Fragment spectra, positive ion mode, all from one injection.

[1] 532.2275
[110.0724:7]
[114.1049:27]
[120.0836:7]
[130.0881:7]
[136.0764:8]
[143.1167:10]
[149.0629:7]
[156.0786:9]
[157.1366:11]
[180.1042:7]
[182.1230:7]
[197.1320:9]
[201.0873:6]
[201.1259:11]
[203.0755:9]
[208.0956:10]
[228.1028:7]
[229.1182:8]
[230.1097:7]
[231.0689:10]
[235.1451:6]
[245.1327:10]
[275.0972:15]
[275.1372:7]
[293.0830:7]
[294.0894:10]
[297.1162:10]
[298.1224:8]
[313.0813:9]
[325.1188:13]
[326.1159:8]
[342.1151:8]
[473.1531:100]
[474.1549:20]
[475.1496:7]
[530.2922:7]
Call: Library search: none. No formula scored well. Mass differences fit C3H9N to 473.1531. Low-mass fragments fit 130.0881 C6H12NO2+. Eluted at 203 s.

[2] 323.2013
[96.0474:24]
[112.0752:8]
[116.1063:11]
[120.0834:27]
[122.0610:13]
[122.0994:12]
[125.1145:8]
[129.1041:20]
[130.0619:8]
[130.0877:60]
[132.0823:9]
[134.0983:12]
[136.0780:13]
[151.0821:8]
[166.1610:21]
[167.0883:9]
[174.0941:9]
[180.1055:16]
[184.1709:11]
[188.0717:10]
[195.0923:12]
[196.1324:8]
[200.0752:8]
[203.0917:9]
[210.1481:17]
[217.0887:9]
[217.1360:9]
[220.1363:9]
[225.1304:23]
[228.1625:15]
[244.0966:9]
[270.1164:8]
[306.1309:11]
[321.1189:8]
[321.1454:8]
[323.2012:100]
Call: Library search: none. No formula scored well. Low-mass fragments fit 166.1610 C11H20N+, 129.1041 C6H13N2O+. Eluted at 199 s.

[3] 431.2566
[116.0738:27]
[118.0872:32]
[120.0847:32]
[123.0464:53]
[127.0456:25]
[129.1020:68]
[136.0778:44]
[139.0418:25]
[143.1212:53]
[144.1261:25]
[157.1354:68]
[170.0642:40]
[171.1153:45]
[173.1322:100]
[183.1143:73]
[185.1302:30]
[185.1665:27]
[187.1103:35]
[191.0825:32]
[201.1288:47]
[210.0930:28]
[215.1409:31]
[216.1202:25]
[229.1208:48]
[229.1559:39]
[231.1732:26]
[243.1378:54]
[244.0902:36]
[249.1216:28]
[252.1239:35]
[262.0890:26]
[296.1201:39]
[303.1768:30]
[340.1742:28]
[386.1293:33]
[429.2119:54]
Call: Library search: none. No formula scored well. Low-mass fragments fit 157.1354 C8H17N2O+, 118.0872 C5H12NO2+. Eluted at 197 s.

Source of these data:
Organism or sample type: Homo sapiens
Acquired on: maXis
Study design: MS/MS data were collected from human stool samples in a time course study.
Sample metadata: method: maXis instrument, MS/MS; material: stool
Project: Human Stool Study from Human Stool
MassIVE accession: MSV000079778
